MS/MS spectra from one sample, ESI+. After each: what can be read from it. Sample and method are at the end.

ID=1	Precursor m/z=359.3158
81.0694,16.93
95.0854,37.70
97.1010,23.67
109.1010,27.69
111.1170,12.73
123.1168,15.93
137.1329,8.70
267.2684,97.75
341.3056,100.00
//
Likely the lipid MG 18:0 (C21H42O4, [M+H]+). Estimated probability 0.76. Retention 16.3 min.
Peak assignments: 81.0694: C6H9+; 95.0854: C7H11+; 97.1010: C7H13+; 109.1010: C8H13+; 111.1170: C8H15+; 123.1168: C9H15+; 137.1329: C10H17+; 267.2684: C18H35O+ (loss of C3H8O3); 341.3056: C21H41O3+ (loss of H2O)

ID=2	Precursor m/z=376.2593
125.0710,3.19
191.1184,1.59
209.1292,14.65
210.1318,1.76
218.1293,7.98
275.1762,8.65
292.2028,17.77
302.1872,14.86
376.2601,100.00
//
Tentatively CC(C)(C)C(=O)Nc1cc(NC(=O)C(C)(C)C)cc(NC(=O)C(C)(C)C)c1 (C21H33N3O3, [M+H]+). Likely class: Benzene and substituted derivatives. Estimated probability 0.69. Retention 9.5 min.
Peak assignments: 125.0710: C6H9N2O+; 191.1184: C11H15N2O+; 209.1292: C11H17N2O2+; 218.1293: C12H16N3O+; 275.1762: C16H23N2O2+; 376.2601: precursor
Chance of each structure for C21H33N3O3 [M+H]+: 69% CC(C)(C)C(=O)Nc1cc(NC(=O)C(C)(C)C)cc(NC(=O)C(C)(C)C)c1; 31% something else

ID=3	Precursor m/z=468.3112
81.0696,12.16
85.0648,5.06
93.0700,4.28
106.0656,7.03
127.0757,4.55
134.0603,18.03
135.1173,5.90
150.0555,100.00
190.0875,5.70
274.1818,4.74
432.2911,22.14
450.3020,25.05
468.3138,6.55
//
Likely formula C29H41NO4 ([M+H]+, ion C29H42NO4+). Estimated probability 0.90. Retention 13.1 min.
Peak assignments: 81.0696: C6H9+; 85.0648: C5H9O+; 93.0700: C7H9+; 106.0656: C7H8N+; 127.0757: C7H11O2+; 134.0603: C8H8NO+; 135.1173: C10H15+; 150.0555: C8H8NO2+; 468.3138: precursor
Chance of each structure for C29H41NO4 [M+H]+: 48% Xanthomonic acid, CC(=CCCC(C)=CCc1cc(C(=O)O)ccc1N)CCC=C(C)CCC=C(C)CCC(=O)O; 52% something else

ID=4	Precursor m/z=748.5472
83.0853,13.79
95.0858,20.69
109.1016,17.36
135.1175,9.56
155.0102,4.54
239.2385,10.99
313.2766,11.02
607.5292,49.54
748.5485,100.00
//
Ion formula probably C40H79NO9P+. Estimated probability 0.52. Retention 18.2 min.
Peak assignments: 83.0853: C6H11+; 95.0858: C7H11+; 109.1016: C8H13+; 135.1175: C10H15+; 155.0102: C3H8O5P+; 313.2766: C22H35N+•; 607.5292: C38H71O5+; 748.5485: precursor

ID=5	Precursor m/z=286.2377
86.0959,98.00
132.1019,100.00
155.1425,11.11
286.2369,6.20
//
[M+H]+ of C16H31NO3; a weak lead is 2-(decanoylamino)hexanoic acid, CCCCCCCCCC(=O)NC(CCCC)C(=O)O or something close to it. Likely class: Carboxylic acids and derivatives. Estimated probability 0.51. Retention 11.2 min.
Peak assignments: 86.0959: C5H12N+; 132.1019: C6H14NO2+; 155.1425: C10H19O+; 286.2369: precursor
Chance of each structure for C16H31NO3 [M+H]+: 30% Leu-C10:0, CCCCCCCCCC(=O)NC(CC(C)C)C(=O)O; 4% 2-(decanoylamino)hexanoic acid, CCCCCCCCCC(=O)NC(CCCC)C(=O)O; 3% 2-(decanoylamino)-3-methylpentanoic acid, CCCCCCCCCC(=O)NC(C(=O)O)C(C)CC (in silico); 63% something else

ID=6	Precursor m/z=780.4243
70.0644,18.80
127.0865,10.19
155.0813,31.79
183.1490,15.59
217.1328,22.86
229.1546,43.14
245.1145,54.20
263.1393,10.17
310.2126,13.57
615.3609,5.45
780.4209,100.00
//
Low-mass fragments fit 155.0813 C7H11N2O2+, 127.0865 C6H11N2O+. No formula scored well. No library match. Retention 8.1 min.

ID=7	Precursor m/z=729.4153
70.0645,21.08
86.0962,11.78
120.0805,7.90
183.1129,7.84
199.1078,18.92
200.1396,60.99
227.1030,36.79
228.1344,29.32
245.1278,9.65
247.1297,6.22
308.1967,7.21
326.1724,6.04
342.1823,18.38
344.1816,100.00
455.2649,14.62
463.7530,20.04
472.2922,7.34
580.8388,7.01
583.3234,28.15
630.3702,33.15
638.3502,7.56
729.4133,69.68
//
Low-mass fragments fit 120.0805 C8H10N+, 86.0962 C5H12N+. No formula scored well. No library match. Retention 7.8 min.

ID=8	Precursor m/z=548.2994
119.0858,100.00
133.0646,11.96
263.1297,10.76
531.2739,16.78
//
Low-mass fragments fit 119.0858 C9H11+. Candidate ion formulas, none certain: C33H42NO6+ (100% of fragment height). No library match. Retention 15.5 min.

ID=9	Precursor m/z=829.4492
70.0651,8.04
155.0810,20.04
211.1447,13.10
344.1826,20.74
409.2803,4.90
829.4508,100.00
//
Low-mass fragments fit 155.0810 C7H11N2O2+, 70.0651 C4H8N+. Possible markers: 70.0651 (proline immonium). No formula scored well. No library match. Retention 8.4 min.

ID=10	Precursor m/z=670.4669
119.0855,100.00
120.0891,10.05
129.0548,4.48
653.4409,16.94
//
Ion formula probably C40H64NO7+. Estimated probability 0.77. Retention 19.4 min.
Peak assignments: 119.0855: C9H11+; 129.0548: C6H9O3+; 653.4409: C40H61O7+ (loss of NH3)

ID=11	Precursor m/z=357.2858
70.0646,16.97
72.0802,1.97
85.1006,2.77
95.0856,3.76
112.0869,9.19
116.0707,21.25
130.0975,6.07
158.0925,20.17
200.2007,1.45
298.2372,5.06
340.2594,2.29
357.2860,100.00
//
[M+H]+ of C18H36N4O3; a weak lead is Arg-C12:0, CCCCCCCCCCCC(=O)NC(CCCNC(=N)N)C(=O)O or something close to it. Likely class: Carboxylic acids and derivatives. Estimated probability 0.66. Retention 8.9 min.
Peak assignments: 70.0646: C4H8N+; 72.0802: C4H10N+; 85.1006: C6H13+; 95.0856: C7H11+; 112.0869: C5H10N3+; 116.0707: C5H10NO2+; 130.0975: C5H12N3O+; 158.0925: C6H12N3O2+; 200.2007: C12H26NO+; 298.2372: C17H32NO3+ (loss of CH5N3); 340.2594: C18H34N3O3+ (loss of NH3); 357.2860: precursor
Chance of each structure for C18H36N4O3 [M+H]+: 66% Arg-C12:0, CCCCCCCCCCCC(=O)NC(CCCNC(=N)N)C(=O)O; 34% something else

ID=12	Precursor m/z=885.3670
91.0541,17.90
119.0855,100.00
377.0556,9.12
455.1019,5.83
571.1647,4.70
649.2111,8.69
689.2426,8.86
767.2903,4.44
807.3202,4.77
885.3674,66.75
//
Low-mass fragments fit 119.0855 C9H11+, 91.0541 C7H7+. Possible markers: 91.0541 (benzyl or tropylium). No formula scored well. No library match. Retention 18.0 min.

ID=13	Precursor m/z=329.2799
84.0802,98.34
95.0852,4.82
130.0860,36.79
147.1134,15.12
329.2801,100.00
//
[M+H]+ of C18H36N2O3; a weak lead is Lauroyl Lysine, CCCCCCCCCCCC(=O)NCCCCC(N)C(=O)O or something close to it. Likely class: Carboxylic acids and derivatives. Estimated probability 0.64. Retention 8.8 min.
Peak assignments: 84.0802: C5H10N+; 95.0852: C7H11+; 130.0860: C6H12NO2+; 147.1134: C6H15N2O2+; 329.2801: precursor
Chance of each structure for C18H36N2O3 [M+H]+: 64% Lauroyl Lysine, CCCCCCCCCCCC(=O)NCCCCC(N)C(=O)O; 10% Lys-C12:0, CCCCCCCCCCCC(=O)NC(CCCCN)C(=O)O; 26% something else

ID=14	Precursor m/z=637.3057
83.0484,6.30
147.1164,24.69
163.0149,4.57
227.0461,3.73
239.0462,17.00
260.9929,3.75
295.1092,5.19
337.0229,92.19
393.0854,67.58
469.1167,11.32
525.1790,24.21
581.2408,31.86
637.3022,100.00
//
Tentatively CC(C)(C)c1ccc(OP2(=O)OCC3(CO2)COP(=O)(Oc2ccc(C(C)(C)C)cc2C(C)(C)C)OC3)c(C(C)(C)C)c1 (C33H50O8P2, [M+H]+). Estimated probability 0.63. Retention 15.8 min.
Peak assignments: 83.0484: C5H7O+; 147.1164: C11H15+; 163.0149: C5H8O4P+; 227.0461: C10H12O4P+; 239.0462: C11H12O4P+; 260.9929: C5H11O8P2+; 295.1092: C15H20O4P+; 337.0229: C11H15O8P2+; 393.0854: C15H23O8P2+; 469.1167: C21H27O8P2+; 525.1790: C25H35O8P2+; 637.3022: precursor
Chance of each structure for C33H50O8P2 [M+H]+: 63% CC(C)(C)c1ccc(OP2(=O)OCC3(CO2)COP(=O)(Oc2ccc(C(C)(C)C)cc2C(C)(C)C)OC3)c(C(C)(C)C)c1; 37% something else

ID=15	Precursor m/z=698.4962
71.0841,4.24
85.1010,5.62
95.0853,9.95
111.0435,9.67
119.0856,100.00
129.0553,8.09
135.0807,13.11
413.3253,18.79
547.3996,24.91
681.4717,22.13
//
Ion formula probably C42H68NO7+. Estimated probability 0.64. Retention 20.0 min.
Peak assignments: 85.1010: C6H13+; 95.0853: C7H11+; 111.0435: C6H7O2+; 119.0856: C9H11+; 129.0553: C6H9O3+; 135.0807: C9H11O+; 413.3253: C24H45O5+; 547.3996: C33H55O6+; 681.4717: C42H65O7+ (loss of NH3)
Chance of each structure for C42H64O7 [M+NH4]+: 33% CCCCCCCCCCCCCCCCCC(=O)OCC(O)C1OC(c2ccc(C)c(C)c2)OC2COC(c3ccc(C)c(C)c3)OC21; 67% something else

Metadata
Source: Burkholderia dolosa
Mass spectrometer: impact II
Preparation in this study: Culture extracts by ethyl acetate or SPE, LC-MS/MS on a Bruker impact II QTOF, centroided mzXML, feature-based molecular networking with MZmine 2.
Run details: treatment: untreated control; medium: LB; extract: solid-phase extraction; strain: AU0158; time: 24 h
Title: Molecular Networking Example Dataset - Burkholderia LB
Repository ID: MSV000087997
